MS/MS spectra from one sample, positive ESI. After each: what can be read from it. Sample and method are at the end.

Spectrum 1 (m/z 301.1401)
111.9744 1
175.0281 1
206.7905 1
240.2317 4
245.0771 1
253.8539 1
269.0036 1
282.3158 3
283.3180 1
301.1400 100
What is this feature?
Tentative composition C16H22NaO4+. This ion alone may not settle the call. RT = 4135 s

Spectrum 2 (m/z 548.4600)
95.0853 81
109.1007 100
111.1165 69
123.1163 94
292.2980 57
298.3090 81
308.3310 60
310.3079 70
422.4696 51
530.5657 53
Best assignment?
Low-mass fragments fit 123.1163 C9H15+, 111.1165 C8H15+, 109.1007 C8H13+, 95.0853 C7H11+. No confident formula. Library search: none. RT = 4049 s

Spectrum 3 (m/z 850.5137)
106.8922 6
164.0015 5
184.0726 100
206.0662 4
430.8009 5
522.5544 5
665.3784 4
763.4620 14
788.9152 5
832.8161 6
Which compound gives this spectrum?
Tentative composition C46H77NO11P+. A better scan would help confirm this. Confidence 0.57. RT = 4036 s.
Peak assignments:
- 665.3784 = C36H58O9P+
- 206.0662 = C7H12NO6+
- 184.0726 = C5H15NO4P+

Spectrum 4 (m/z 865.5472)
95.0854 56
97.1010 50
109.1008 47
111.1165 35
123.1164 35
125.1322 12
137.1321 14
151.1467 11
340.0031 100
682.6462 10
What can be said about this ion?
Low-mass fragments fit 137.1321 C10H17+, 125.1322 C9H17+, 123.1164 C9H15+, 111.1165 C8H15+, 109.1008 C8H13+, 97.1010 C7H13+, 95.0854 C7H11+. No confident formula. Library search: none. RT = 4157 s

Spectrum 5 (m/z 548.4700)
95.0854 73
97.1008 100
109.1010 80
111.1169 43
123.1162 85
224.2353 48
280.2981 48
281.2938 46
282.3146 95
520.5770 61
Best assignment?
Low-mass fragments fit 111.1169 C8H15+, 109.1010 C8H13+, 97.1008 C7H13+, 95.0854 C7H11+. No confident formula. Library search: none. RT = 4127 s

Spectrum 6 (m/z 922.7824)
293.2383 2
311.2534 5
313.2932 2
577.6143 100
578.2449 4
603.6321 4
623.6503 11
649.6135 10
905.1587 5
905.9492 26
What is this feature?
Tentative composition C59H104NO6+. Confidence 0.76. RT = 4190 s.
Peak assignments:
- 649.6135 = C42H81O4+
- 623.6503 = C45H83+

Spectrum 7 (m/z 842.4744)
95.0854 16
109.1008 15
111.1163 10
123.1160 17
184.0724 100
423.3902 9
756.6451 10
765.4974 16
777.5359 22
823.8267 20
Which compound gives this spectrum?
Low-mass fragments fit 111.1163 C8H15+, 109.1008 C8H13+, 95.0854 C7H11+. No confident formula. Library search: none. RT = 4113 s

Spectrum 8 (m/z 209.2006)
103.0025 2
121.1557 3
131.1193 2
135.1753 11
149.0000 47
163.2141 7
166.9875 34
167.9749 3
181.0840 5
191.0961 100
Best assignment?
Ion formula C13H25N2+; adduct and structure open. A better scan would help confirm this. Much of the strong signal is not assigned to this ion. RT = 4185 s

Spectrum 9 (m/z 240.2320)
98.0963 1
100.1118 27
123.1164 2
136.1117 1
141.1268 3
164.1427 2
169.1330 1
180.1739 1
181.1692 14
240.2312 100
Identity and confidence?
Tentative composition C15H30NO+. Confidence 0.64. RT = 4080 s.
Peak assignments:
- 240.2312 = C15H30NO+ precursor
- 141.1268 = C9H17O+ (loss of C6H13N)
- 123.1164 = C9H15+
- 100.1118 = C6H14N+

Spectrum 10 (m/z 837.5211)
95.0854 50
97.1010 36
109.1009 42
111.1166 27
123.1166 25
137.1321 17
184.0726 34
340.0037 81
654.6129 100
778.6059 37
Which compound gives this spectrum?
Low-mass fragments fit 137.1321 C10H17+, 123.1166 C9H15+, 111.1166 C8H15+, 109.1009 C8H13+, 97.1010 C7H13+, 95.0854 C7H11+. No confident formula. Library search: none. RT = 4093 s

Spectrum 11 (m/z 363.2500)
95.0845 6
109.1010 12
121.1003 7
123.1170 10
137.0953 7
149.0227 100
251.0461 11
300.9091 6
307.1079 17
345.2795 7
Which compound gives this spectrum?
Low-mass fragments fit 123.1170 C9H15+, 109.1010 C8H13+. Tentative formulas, best first: C22H35O4+, score 0.15. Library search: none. RT = 4070 s

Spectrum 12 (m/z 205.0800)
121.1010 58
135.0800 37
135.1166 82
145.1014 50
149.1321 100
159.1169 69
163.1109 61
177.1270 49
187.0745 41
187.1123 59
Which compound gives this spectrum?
Low-mass fragments fit 145.1014 C11H13+. No confident formula. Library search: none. RT = 4167 s

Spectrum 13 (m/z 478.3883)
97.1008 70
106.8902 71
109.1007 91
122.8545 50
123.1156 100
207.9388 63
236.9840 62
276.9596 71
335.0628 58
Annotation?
Tentative composition C29H52NO4+. RT = 4118 s

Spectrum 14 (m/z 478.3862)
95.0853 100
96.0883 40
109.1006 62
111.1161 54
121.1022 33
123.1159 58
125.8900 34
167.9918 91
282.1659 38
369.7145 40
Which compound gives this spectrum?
Ion formula C29H52NO4+; adduct and structure open. A better scan would help confirm this. RT = 4054 s

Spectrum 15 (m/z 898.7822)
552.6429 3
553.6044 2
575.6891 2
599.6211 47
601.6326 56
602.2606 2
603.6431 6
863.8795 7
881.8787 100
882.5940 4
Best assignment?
Tentative composition C57H104NO6+. A better scan would help confirm this. RT = 4184 s

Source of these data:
Organism or sample type: Homo sapiens
Mass spectrometer: LTQ Orbitrap Velos
Study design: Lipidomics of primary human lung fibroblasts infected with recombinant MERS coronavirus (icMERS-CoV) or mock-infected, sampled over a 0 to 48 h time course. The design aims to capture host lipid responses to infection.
Time: 36 h
Material: primary lung fibroblasts
Method: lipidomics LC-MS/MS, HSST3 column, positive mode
Treatment: icMERS-CoV infection
Data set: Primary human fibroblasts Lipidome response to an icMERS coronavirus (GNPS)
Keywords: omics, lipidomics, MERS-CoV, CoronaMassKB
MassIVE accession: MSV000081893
